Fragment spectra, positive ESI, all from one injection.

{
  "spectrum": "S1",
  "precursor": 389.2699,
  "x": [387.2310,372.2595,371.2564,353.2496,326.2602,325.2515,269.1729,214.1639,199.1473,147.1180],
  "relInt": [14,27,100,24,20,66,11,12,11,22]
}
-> Tentative composition C24H37O4+. Confidence 0.86. It comes off at 5.2 min.
Fragment ions: 199.1473: C15H19+; 269.1729: C15H25O4+; 325.2515: C23H33O+ (loss of CH2O2 + H2O); 326.2602: C23H34O+•; 371.2564: C24H35O3+ (loss of H2O)
Candidates for C24H36O4 [M+H]+, with the chance of each: 3,12-Diketocholanic acid, CC(CCC(=O)O)C1CCC2C3CCC4CC(=O)CCC4(C)C3CC(=O)C12C 25%; 7,12-Dioxo-5beta-cholan-24-oic acid, CC(CCC(=O)O)C1CCC2C3C(=O)CC4CCCCC4(C)C3CC(=O)C12C 6%; 3alpha-Hydroxy-12-oxo-5beta-chol-8(14)-en-24-oic Acid, CC(CCC(=O)O)C1CCC2=C3CCC4CC(O)CCC4(C)C3CC(=O)C21C 5%; something else 64%

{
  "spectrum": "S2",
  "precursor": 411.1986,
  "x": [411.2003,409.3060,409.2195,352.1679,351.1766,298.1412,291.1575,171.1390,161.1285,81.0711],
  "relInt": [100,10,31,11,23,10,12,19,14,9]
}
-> Tentative composition C19H32NaO8+. It comes off at 5.2 min.

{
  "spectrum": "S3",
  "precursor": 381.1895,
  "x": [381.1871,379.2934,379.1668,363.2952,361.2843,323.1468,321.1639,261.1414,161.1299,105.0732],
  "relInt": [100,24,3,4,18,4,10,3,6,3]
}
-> Tentative composition C18H30NaO7+. This scan alone may not settle the call. It comes off at 4.7 min.

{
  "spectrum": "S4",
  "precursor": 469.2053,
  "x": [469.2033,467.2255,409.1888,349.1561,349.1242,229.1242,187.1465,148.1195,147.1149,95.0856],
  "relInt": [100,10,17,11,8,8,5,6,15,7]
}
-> Tentative composition C21H34NaO10+. This scan alone may not settle the call. It comes off at 4.9 min.

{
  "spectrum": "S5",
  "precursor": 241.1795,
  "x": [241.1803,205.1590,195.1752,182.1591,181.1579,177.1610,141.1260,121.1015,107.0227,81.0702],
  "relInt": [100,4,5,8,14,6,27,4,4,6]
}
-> Composition C14H25O3+; not identified further. This scan alone may not settle the call. It comes off at 4.9 min.

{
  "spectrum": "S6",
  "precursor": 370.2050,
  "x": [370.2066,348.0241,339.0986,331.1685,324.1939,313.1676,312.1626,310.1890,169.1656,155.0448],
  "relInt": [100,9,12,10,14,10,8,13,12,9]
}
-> Tentative composition C19H32NO4S+. This scan alone may not settle the call. It comes off at 4.8 min.

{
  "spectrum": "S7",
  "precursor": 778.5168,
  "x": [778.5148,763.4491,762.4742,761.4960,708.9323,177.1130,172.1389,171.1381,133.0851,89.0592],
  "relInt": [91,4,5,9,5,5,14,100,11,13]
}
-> Tentatively CCCCCCCC(=O)OCCOCCOCCOCCOCCOCCOCCOCCOCCOCCOCCOCCOCCOCCO (C36H72O16, [M+NH4]+). Class: Fatty Acyls. Confidence 0.67. It comes off at 5.1 min.
Fragment ions: 89.0592: C4H9O2+; 171.1381: C10H19O2+; 778.5148: precursor
Candidates for C36H72O16 [M+NH4]+, with the chance of each: CCCCCCCC(=O)OCCOCCOCCOCCOCCOCCOCCOCCOCCOCCOCCOCCOCCOCCO 67%; CCCCC(CC)C(=O)OCCOCCOCCOCCOCCOCCOCCOCCOCCOCCOCCOCCOCCOCCO 4%; something else 29%

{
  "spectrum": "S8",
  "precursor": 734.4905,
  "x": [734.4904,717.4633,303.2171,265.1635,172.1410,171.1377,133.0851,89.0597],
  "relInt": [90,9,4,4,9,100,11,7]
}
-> Likely CCCCCCCC(=O)OCCOCCOCCOCCOCCOCCOCCOCCOCCOCCOCCOCCOCCO (C34H68O15, [M+NH4]+). Class: Fatty Acyls. Confidence 0.72. It comes off at 5.1 min.
Fragment ions: 89.0597: C4H9O2+ (piece *CCOCCO); 171.1377: C10H19O2+ (piece *CCOC(=O)CCCCCCC); 717.4633: C34H69O15+ (loss of NH3); 734.4904: precursor
Candidates for C34H68O15 [M+NH4]+, with the chance of each: CCCCCCCC(=O)OCCOCCOCCOCCOCCOCCOCCOCCOCCOCCOCCOCCOCCO 72%; CCCCC(CC)C(=O)OCCOCCOCCOCCOCCOCCOCCOCCOCCOCCOCCOCCOCCO 4%; something else 24%

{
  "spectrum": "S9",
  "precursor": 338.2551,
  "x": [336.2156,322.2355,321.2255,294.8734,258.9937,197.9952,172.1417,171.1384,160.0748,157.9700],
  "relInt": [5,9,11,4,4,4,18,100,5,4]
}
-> Tentative composition C16H36NO6+. This ion alone may not settle the call. Confidence 0.60. It comes off at 4.9 min.
Fragment ions: 171.1384: C10H19O2+; 321.2255: C16H33O6+ (loss of NH3)

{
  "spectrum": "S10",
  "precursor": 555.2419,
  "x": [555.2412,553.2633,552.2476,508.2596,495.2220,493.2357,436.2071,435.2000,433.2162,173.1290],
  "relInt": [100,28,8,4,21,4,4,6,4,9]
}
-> Tentative composition C25H40NaO12+. This scan alone may not settle the call. It comes off at 5.1 min.

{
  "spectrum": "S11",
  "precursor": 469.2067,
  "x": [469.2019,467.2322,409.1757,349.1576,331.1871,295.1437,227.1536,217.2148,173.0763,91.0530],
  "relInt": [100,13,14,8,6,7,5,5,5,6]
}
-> Tentative composition C21H34NaO10+. This scan alone may not settle the call. It comes off at 4.9 min.

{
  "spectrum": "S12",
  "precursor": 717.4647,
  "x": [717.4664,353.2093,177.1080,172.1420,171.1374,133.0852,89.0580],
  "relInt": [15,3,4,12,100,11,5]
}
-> Likely CCCCCCCC(=O)OCCOCCOCCOCCOCCOCCOCCOCCOCCOCCOCCOCCOCCO (C34H68O15, [M+H]+). Class: Fatty Acyls. Confidence 0.72. It comes off at 5.1 min.
Fragment ions: 171.1374: C10H19O2+ (piece *CCOC(=O)CCCCCCC); 717.4664: precursor
Candidates for C34H68O15 [M+H]+, with the chance of each: CCCCCCCC(=O)OCCOCCOCCOCCOCCOCCOCCOCCOCCOCCOCCOCCOCCO 72%; something else 28%

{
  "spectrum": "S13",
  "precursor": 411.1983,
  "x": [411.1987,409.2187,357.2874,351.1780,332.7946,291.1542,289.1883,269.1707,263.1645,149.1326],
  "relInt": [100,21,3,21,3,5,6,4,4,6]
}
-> Tentative composition C19H32NaO8+. It comes off at 5.2 min.

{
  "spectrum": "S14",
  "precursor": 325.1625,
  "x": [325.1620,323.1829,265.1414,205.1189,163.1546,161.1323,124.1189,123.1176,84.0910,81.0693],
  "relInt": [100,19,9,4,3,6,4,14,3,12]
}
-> Tentative composition C15H26NaO6+. This scan alone may not settle the call. It comes off at 5.1 min.

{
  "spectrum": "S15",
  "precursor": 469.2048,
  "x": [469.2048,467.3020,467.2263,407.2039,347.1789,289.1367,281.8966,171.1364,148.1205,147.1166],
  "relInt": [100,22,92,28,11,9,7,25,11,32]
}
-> Composition C21H34NaO10+; not identified further. This scan alone may not settle the call. It comes off at 5.0 min.

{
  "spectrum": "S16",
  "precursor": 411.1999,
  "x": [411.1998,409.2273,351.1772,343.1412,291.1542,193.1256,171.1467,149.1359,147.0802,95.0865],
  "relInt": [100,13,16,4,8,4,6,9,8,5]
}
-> Composition C19H32NaO8+; not identified further. This scan alone may not settle the call. It comes off at 5.2 min.

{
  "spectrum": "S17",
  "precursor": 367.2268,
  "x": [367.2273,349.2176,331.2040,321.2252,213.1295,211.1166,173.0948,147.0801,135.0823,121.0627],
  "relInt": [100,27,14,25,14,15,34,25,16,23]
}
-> Composition C24H31O3+; not identified further. It comes off at 4.7 min.

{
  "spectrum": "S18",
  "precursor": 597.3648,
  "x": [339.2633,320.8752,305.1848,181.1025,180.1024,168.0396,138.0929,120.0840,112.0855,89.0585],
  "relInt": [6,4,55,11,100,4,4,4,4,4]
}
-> Likely Stercobilinogen, CCC1C(=O)NC(Cc2[nH]c(Cc3[nH]c(CC4NC(=O)C(C)C4CC)c(C)c3CCC(=O)O)c(CCC(=O)O)c2C)C1C (C33H48N4O6, [M+H]+). Class: Tetrapyrroles and derivatives. Confidence 0.71. It comes off at 4.9 min.
Fragment ions: 180.1024: C10H14NO2+; 305.1848: C17H25N2O3+; 339.2633: C19H35N2O3+
Candidates for C33H48N4O6 [M+H]+, with the chance of each: Stercobilinogen, CCC1C(=O)NC(Cc2[nH]c(Cc3[nH]c(CC4NC(=O)C(C)C4CC)c(C)c3CCC(=O)O)c(CCC(=O)O)c2C)C1C 71%; something else 29%

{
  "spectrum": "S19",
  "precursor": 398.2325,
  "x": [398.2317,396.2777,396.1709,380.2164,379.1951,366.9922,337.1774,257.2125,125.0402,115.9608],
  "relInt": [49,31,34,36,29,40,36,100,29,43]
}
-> Tentative composition C24H32NO4+. It comes off at 4.8 min.

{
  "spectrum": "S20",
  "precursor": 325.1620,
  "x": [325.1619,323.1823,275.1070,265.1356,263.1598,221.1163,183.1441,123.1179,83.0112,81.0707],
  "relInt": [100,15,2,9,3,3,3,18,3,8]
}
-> Tentative composition C15H26NaO6+. This scan alone may not settle the call. It comes off at 5.1 min.

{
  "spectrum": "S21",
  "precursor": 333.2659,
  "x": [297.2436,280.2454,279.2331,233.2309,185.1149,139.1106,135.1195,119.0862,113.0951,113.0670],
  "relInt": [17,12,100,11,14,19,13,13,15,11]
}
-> Losses from the precursor: 2 H2O to 297.2436, 3 H2O to 279.2331. Fragments with one fitting formula: 119.0862 C9H11+. It comes off at 4.9 min.

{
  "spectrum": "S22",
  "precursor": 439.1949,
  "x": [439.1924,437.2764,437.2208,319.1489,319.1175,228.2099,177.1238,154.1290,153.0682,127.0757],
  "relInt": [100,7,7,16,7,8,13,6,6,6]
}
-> Tentative composition C20H32NaO9+. This scan alone may not settle the call. It comes off at 4.7 min.

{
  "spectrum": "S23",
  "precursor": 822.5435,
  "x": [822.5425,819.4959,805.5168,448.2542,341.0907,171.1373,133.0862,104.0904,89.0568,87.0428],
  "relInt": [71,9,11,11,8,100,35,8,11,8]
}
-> Tentatively CCCCCCCC(=O)OCCOCCOCCOCCOCCOCCOCCOCCOCCOCCOCCOCCOCCOCCOCCO (C38H76O17, [M+NH4]+). This scan alone may not settle the call. Confidence 0.61. It comes off at 5.1 min.
Fragment ions: 171.1373: C10H19O2+; 448.2542: C21H38NO9+; 805.5168: C38H77O17+ (loss of NH3); 822.5425: precursor
Candidates for C38H76O17 [M+NH4]+, with the chance of each: CCCCCCCC(=O)OCCOCCOCCOCCOCCOCCOCCOCCOCCOCCOCCOCCOCCOCCOCCO 61%; CCCCC(CC)C(=O)OCCOCCOCCOCCOCCOCCOCCOCCOCCOCCOCCOCCOCCOCCOCCO 3%; something else 36%

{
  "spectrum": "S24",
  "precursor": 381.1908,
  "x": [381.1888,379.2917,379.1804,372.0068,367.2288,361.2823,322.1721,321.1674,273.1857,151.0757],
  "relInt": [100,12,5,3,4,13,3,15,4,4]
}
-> Tentative composition C18H30NaO7+. This scan alone may not settle the call. It comes off at 4.7 min.

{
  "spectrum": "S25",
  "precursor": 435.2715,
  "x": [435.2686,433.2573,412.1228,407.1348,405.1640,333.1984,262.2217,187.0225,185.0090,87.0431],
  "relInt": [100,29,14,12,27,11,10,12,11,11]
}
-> Fragments with one fitting formula: 87.0431 C4H7O2+. It comes off at 5.2 min.

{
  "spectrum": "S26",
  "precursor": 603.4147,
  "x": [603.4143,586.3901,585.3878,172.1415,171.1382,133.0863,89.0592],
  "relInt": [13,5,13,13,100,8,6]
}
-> Tentative formulas, best first: C38H55N2O4+ (score 0.18, explains 70%). Fragments with one fitting formula: 171.1382 C10H19O2+, 89.0592 C4H9O2+. It comes off at 5.1 min.

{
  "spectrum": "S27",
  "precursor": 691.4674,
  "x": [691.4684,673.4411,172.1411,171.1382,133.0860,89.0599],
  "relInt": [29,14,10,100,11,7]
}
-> Tentative composition C32H68NO14+. What was isolated is the M+1 isotope of that ion. Confidence 0.64. It comes off at 5.1 min.

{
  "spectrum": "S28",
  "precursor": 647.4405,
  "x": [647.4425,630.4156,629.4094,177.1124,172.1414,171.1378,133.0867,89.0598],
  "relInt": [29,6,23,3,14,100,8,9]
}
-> Tentative formulas, best first: C40H59N2O5+ (score 0.35, explains 73%). Fragments with one fitting formula: 89.0598 C4H9O2+. It comes off at 5.1 min.

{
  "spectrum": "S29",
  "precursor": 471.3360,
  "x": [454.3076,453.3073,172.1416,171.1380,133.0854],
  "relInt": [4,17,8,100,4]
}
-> Tentative formulas, best first: C24H47N4O3S+ (score 0.17, explains 64%). Fragments with one fitting formula: 171.1380 C10H19O2+. It comes off at 5.0 min.

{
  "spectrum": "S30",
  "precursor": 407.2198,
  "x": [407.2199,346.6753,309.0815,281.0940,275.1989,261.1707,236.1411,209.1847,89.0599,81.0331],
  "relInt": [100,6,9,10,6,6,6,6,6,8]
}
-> Tentative composition C24H32NaO4+. This scan alone may not settle the call. It comes off at 4.7 min.

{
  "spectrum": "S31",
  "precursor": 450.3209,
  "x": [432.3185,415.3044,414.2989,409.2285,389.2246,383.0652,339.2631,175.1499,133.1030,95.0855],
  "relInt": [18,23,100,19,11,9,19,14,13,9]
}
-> Tentatively glycodeoxycholic acid, CC(CCC(=O)NCC(=O)O)C1CCC2C3CCC4CC(O)CCC4(C)C3CC(O)C12C (C26H43NO5, [M+H]+). It comes off at 4.9 min.

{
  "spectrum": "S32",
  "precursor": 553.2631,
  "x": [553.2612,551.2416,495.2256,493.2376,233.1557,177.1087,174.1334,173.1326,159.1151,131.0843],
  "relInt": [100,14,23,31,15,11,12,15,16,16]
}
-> Tentative composition C26H42NaO11+. This scan alone may not settle the call. It comes off at 5.2 min.

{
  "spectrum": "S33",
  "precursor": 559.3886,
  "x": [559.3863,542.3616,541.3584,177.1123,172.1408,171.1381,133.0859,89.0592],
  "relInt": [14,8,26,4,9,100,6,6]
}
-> Fragments with one fitting formula: 171.1381 C10H19O2+, 89.0592 C4H9O2+. It comes off at 5.0 min.

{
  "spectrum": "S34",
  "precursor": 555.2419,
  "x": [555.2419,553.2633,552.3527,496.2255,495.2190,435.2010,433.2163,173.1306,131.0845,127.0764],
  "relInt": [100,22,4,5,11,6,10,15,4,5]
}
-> Tentative composition C25H40NaO12+. Confidence 0.58. It comes off at 5.2 min.
Fragment ions: 131.0845: C10H11+; 433.2163: C22H34NaO7+; 435.2010: C23H31O8+; 495.2190: C23H36NaO10+ (loss of C2H4O2); 496.2255: C23H37NaO10+•; 555.2419: precursor

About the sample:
Sample origin: Homo sapiens
MS platform: maXis impact HD
Preparation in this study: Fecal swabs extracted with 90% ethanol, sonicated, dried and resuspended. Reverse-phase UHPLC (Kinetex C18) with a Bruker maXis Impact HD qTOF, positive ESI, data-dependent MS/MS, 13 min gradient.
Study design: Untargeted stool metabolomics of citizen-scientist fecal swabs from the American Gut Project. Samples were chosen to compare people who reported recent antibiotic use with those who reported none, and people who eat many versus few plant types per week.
Material: stool (fecal swab)
Method: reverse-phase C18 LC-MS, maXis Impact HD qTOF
Extract: 90% ethanol-water
Data set: American Gut Phase 1 - Metabolomics
Repository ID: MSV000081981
